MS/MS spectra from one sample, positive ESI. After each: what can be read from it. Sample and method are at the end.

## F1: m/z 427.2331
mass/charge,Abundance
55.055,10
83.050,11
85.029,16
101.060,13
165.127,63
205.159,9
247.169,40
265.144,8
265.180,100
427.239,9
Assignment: Likely formula C22H34O8 ([M+H]+, ion C22H35O8+). RT = 4.9 min.
Peaks:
  55.055: C4H7+
  83.050: C5H7O+
  85.029: C4H5O2+
  101.060: C5H9O2+
  165.127: C11H17O+
  205.159: C14H21O+
  247.169: C16H23O2+
  265.144: C15H21O4+
  265.180: C16H25O3+

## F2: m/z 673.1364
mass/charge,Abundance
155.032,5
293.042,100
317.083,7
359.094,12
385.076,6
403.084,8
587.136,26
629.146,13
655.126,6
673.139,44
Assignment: [M+Na]+ of C29H30O17; a weak lead is Malonylapiin, O=C(O)CC(=O)OCC1OC(Oc2cc(O)c3c(=O)cc(-c4ccc(O)cc4)oc3c2)C(OC2OCC(O)(CO)C2O)C(O)C1O or something close to it. Likely class: Flavonoids. RT = 5.0 min.
Peaks:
  155.032: C5H8NaO4+
  293.042: C15H10NaO5+
  385.076: C16H17O11+
  403.084: C14H20NaO12+
  655.126: C29H28NaO16+
  673.139: C29H30NaO17+ precursor
Candidates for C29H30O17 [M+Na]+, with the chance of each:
  Malonylapiin, O=C(O)CC(=O)OCC1OC(Oc2cc(O)c3c(=O)cc(-c4ccc(O)cc4)oc3c2)C(OC2OCC(O)(CO)C2O)C(O)C1O, p=0.10
  none of these, p=0.90

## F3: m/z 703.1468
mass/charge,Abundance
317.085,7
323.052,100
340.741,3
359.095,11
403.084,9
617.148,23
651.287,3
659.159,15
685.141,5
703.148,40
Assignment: Likely formula C30H32O18 ([M+Na]+, ion C30H32NaO18+). Likely class: Flavonoids. This ion alone may not settle the call. RT = 5.0 min.
Peaks:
  317.085: C11H18NaO9+
  323.052: C16H12NaO6+
  359.095: C13H20NaO10+
  617.148: C27H30NaO15+
  659.159: C29H32NaO16+
  703.148: C30H32NaO18+ precursor

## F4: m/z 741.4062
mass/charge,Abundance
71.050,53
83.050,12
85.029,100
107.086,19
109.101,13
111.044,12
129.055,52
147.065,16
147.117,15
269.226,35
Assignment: Likely formula C38H60O14 ([M+H]+, ion C38H61O14+). RT = 5.1 min.
Peaks:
  71.050: C4H7O+
  83.050: C5H7O+
  85.029: C4H5O2+
  107.086: C8H11+
  109.101: C8H13+
  111.044: C6H7O2+
  129.055: C6H9O3+
  147.065: C6H11O4+
  147.117: C11H15+
  269.226: C20H29+

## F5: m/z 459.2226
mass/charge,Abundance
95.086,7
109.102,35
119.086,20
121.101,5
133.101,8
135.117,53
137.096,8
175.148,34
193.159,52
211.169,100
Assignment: [M+H]+ of C22H34O10; a weak lead is CC1=CC(=O)CC(C)(C)C1CCC(C)OC1OC(COC(=O)CC(=O)O)C(O)C(O)C1O or something close to it. Likely class: Fatty Acyls. RT = 5.1 min.
Peaks:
  95.086: C7H11+
  109.102: C8H13+
  119.086: C9H11+
  121.101: C9H13+
  133.101: C10H13+
  135.117: C10H15+
  137.096: C9H13O+
  175.148: C13H19+
  193.159: C13H21O+
  211.169: C13H23O2+
Candidates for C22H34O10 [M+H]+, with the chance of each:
  CC1=CC(=O)CC(C)(C)C1CCC(C)OC1OC(COC(=O)CC(=O)O)C(O)C(O)C1O, p=0.70
  none of these, p=0.30

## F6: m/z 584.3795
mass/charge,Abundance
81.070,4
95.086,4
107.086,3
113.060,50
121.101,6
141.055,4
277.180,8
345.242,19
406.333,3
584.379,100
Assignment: Formula candidates: C31H54NO9+ (score 0.81, explains 86%). Under C31H54NO9+: main product ions: 406.333 C25H44NO3+, 345.242 C22H33O3+, 277.180 C17H25O3+, 141.055 C7H9O3+, 121.101 C9H13+, 113.060 C6H9O2+, 107.086 C8H11+, 95.086 C7H11+, 81.070 C6H9+. RT = 5.2 min

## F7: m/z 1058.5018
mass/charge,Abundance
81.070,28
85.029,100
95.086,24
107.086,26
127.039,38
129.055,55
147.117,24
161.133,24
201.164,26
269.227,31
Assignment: Likely formula C47H76O25 ([M+NH4]+, ion C47H80NO25+). Likely class: Prenol lipids. RT = 5.3 min.
Peaks:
  81.070: C6H9+
  85.029: C4H5O2+
  95.086: C7H11+
  107.086: C8H11+
  127.039: C6H7O3+
  129.055: C6H9O3+
  147.117: C11H15+
  161.133: C12H17+
  201.164: C15H21+
  269.227: C20H29+

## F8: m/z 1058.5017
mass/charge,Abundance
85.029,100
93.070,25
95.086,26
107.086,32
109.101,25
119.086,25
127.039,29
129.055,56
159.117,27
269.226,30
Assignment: Likely formula C47H76O25 ([M+NH4]+, ion C47H80NO25+). Likely class: Prenol lipids. RT = 5.3 min.
Peaks:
  85.029: C4H5O2+
  93.070: C7H9+
  95.086: C7H11+
  107.086: C8H11+
  109.101: C8H13+
  119.086: C9H11+
  127.039: C6H7O3+
  129.055: C6H9O3+
  159.117: C12H15+
  269.226: C20H29+

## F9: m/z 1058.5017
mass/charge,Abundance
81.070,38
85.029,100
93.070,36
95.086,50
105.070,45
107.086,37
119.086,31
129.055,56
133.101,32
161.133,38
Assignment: Likely formula C47H76O25 ([M+NH4]+, ion C47H80NO25+). Likely class: Prenol lipids. RT = 5.3 min.
Peaks:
  81.070: C6H9+
  85.029: C4H5O2+
  93.070: C7H9+
  95.086: C7H11+
  105.070: C8H9+
  107.086: C8H11+
  119.086: C9H11+
  129.055: C6H9O3+
  133.101: C10H13+
  161.133: C12H17+

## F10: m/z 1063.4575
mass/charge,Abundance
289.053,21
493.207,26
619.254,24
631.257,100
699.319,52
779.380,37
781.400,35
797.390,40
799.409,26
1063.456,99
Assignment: Likely formula C47H76O25 ([M+Na]+, ion C47H76NaO25+). This ion alone may not settle the call. RT = 5.3 min.
Peaks:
  289.053: C9H14NaO9+
  493.207: C25H33O10+
  631.257: C27H44NaO15+
  699.319: C32H52NaO15+
  799.409: C38H64NaO16+
  1063.456: C47H76NaO25+ precursor

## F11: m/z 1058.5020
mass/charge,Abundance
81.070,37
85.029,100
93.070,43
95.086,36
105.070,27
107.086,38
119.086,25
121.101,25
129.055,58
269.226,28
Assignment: Likely formula C47H76O25 ([M+NH4]+, ion C47H80NO25+). Likely class: Prenol lipids. RT = 5.3 min.
Peaks:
  81.070: C6H9+
  85.029: C4H5O2+
  93.070: C7H9+
  95.086: C7H11+
  105.070: C8H9+
  107.086: C8H11+
  119.086: C9H11+
  121.101: C9H13+
  129.055: C6H9O3+
  269.226: C20H29+

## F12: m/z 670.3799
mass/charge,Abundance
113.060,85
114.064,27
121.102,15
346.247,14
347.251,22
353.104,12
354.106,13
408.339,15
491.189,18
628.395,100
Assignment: Composition C34H56NO12+; not identified further. A better scan would help confirm this. RT = 5.3 min

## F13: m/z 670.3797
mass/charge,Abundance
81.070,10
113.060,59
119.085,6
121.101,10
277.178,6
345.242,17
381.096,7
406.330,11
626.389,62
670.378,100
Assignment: Best ion formula, uncertain: C34H56NO12+. A better scan would help confirm this. RT = 5.4 min.
Peaks:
  81.070: C6H9+
  113.060: C6H9O2+
  119.085: C9H11+
  121.101: C9H13+
  345.242: C22H33O3+
  626.389: C33H56NO10+
  670.378: C34H56NO12+ precursor

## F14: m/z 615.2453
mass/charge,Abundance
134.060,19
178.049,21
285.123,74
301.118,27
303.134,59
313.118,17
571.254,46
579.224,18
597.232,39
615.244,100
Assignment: Likely formula C33H34N4O8 ([M+H]+, ion C33H35N4O8+). RT = 5.4 min.
Peaks:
  134.060: C8H8NO+
  178.049: C9H8NO3+
  285.123: C16H17N2O3+
  301.118: C16H17N2O4+
  303.134: C16H19N2O4+
  313.118: C17H17N2O4+
  571.254: C32H35N4O6+
  579.224: C33H31N4O6+
  615.244: C33H35N4O8+ precursor

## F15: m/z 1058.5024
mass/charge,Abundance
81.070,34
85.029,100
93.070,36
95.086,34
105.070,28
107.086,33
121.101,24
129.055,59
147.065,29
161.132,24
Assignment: Likely formula C47H76O25 ([M+NH4]+, ion C47H80NO25+). Likely class: Prenol lipids. RT = 5.4 min.
Peaks:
  81.070: C6H9+
  85.029: C4H5O2+
  93.070: C7H9+
  95.086: C7H11+
  105.070: C8H9+
  107.086: C8H11+
  121.101: C9H13+
  129.055: C6H9O3+
  147.065: C6H11O4+
  161.132: C12H17+

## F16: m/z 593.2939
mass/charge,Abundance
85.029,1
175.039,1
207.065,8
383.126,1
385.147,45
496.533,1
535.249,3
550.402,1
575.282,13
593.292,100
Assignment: Formula candidates: C29H46NaO11+ (score 0.76, explains 66%). The first would be C29H46O11 as [M+Na]+. Under C29H46NaO11+: main product ions: 575.282 C29H44NaO10+, 385.147 C16H26NaO9+, 207.065 C11H11O4+. Losses from the precursor: H2O to 575.282. RT = 5.4 min

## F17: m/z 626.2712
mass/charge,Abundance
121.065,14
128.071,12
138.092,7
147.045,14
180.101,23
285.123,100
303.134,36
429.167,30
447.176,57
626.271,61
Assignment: Small ions: 128.071 C6H10NO2+, 121.065 C8H9O+. RT = 5.4 min

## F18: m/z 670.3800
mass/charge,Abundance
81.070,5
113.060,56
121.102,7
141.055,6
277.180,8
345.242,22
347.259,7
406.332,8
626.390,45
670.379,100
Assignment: Composition C34H56NO12+; not identified further. A better scan would help confirm this. RT = 5.4 min.
Peaks:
  81.070: C6H9+
  113.060: C6H9O2+
  121.102: C9H13+
  141.055: C7H9O3+
  277.180: C17H25O3+
  345.242: C22H33O3+
  347.259: C22H35O3+
  406.332: C25H44NO3+
  626.390: C33H56NO10+
  670.379: C34H56NO12+ precursor

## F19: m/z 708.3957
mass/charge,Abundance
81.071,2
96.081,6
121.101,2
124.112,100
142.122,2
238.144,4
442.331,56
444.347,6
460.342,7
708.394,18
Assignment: Best ion formula, uncertain: C37H58NO12+. RT = 5.5 min.
Peaks:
  96.081: C6H10N+
  124.112: C8H14N+
  442.331: C28H44NO3+
  444.347: C28H46NO3+
  460.342: C28H46NO4+
  708.394: C37H58NO12+ precursor

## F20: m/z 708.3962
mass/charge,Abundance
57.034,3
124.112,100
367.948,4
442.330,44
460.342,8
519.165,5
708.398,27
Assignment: Formula candidates: C37H58NO12+ (score 0.32, explains 76%). Small ions: 124.112 C8H14N+. RT = 5.5 min

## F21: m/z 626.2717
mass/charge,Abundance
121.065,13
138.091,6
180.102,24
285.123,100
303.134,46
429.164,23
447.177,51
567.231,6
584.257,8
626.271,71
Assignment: Small ions: 138.091 C8H12NO+, 121.065 C8H9O+. RT = 5.5 min

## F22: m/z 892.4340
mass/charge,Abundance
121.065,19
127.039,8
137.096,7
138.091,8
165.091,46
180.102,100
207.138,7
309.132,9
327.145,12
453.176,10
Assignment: Small ions: 165.091 C10H13O2+, 138.091 C8H12NO+, 137.096 C9H13O+, 127.039 C6H7O3+, 121.065 C8H9O+. RT = 5.5 min

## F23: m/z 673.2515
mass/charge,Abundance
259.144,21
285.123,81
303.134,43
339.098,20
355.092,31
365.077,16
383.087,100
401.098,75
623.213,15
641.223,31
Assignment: Likely formula C35H36N4O10 ([M+H]+, ion C35H37N4O10+). Likely class: Tetrapyrroles and derivatives. RT = 5.5 min.
Peaks:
  259.144: C15H19N2O2+
  285.123: C16H17N2O3+
  303.134: C16H19N2O4+
  339.098: C18H15N2O5+
  355.092: C18H15N2O6+
  365.077: C19H13N2O6+
  383.087: C19H15N2O7+
  401.098: C19H17N2O8+
  623.213: C34H31N4O8+
  641.223: C34H33N4O9+

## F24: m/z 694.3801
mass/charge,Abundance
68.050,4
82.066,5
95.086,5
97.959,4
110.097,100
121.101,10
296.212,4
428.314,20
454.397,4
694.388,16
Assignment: Best ion formula, uncertain: C36H56NO12+. This ion alone may not settle the call. RT = 5.6 min.
Peaks:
  68.050: C4H6N+
  82.066: C5H8N+
  95.086: C7H11+
  110.097: C7H12N+
  121.101: C9H13+
  694.388: C36H56NO12+ precursor

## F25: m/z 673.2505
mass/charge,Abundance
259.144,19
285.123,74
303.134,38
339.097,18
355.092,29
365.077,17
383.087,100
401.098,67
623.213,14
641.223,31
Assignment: Likely formula C35H36N4O10 ([M+H]+, ion C35H37N4O10+). Likely class: Tetrapyrroles and derivatives. RT = 5.6 min.
Peaks:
  259.144: C15H19N2O2+
  285.123: C16H17N2O3+
  303.134: C16H19N2O4+
  339.097: C18H15N2O5+
  355.092: C18H15N2O6+
  365.077: C19H13N2O6+
  383.087: C19H15N2O7+
  401.098: C19H17N2O8+
  623.213: C34H31N4O8+
  641.223: C34H33N4O9+

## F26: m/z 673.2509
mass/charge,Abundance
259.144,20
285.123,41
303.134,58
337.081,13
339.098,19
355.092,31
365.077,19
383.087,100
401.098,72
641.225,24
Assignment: Likely formula C35H36N4O10 ([M+H]+, ion C35H37N4O10+). Likely class: Tetrapyrroles and derivatives. RT = 5.6 min.
Peaks:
  259.144: C15H19N2O2+
  285.123: C16H17N2O3+
  303.134: C16H19N2O4+
  339.098: C18H15N2O5+
  355.092: C18H15N2O6+
  365.077: C19H13N2O6+
  383.087: C19H15N2O7+
  401.098: C19H17N2O8+
  641.225: C34H33N4O9+

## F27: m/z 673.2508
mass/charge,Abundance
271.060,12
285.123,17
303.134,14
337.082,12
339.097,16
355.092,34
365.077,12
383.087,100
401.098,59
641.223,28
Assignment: Likely formula C35H36N4O10 ([M+H]+, ion C35H37N4O10+). RT = 5.6 min.
Peaks:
  271.060: C15H11O5+
  303.134: C16H19N2O4+
  337.082: C18H13N2O5+
  339.097: C18H15N2O5+
  355.092: C18H15N2O6+
  365.077: C19H13N2O6+
  383.087: C19H15N2O7+
  401.098: C19H17N2O8+

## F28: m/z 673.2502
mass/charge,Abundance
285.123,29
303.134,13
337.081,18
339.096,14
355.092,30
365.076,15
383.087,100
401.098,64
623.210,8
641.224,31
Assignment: Likely formula C35H36N4O10 ([M+H]+, ion C35H37N4O10+). RT = 5.6 min.
Peaks:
  285.123: C16H17N2O3+
  303.134: C16H19N2O4+
  355.092: C18H15N2O6+
  365.076: C19H13N2O6+
  383.087: C19H15N2O7+
  401.098: C19H17N2O8+
  641.224: C34H33N4O9+

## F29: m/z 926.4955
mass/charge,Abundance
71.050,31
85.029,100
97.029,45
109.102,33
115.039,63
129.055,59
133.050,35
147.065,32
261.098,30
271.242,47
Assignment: Small ions: 147.065 C6H11O4+, 133.050 C5H9O4+, 129.055 C6H9O3+, 115.039 C5H7O3+, 109.102 C8H13+, 97.029 C5H5O2+. RT = 5.7 min

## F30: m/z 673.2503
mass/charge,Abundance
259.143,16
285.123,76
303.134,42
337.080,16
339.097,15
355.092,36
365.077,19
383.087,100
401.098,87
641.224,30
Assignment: Likely formula C35H36N4O10 ([M+H]+, ion C35H37N4O10+). Likely class: Tetrapyrroles and derivatives. RT = 5.7 min.
Peaks:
  285.123: C16H17N2O3+
  303.134: C16H19N2O4+
  337.080: C15H15NO8+•
  339.097: C18H15N2O5+
  355.092: C18H15N2O6+
  365.077: C19H13N2O6+
  383.087: C19H15N2O7+
  401.098: C19H17N2O8+
  641.224: C34H33N4O9+

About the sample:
Organism: Capsicum annuum
Acquired on: Orbitrap Fusion
Study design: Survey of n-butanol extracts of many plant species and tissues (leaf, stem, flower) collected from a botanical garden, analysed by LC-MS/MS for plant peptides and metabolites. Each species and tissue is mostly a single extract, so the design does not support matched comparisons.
Setting: botanical garden, adult live plants
Material: leaf
Dataset: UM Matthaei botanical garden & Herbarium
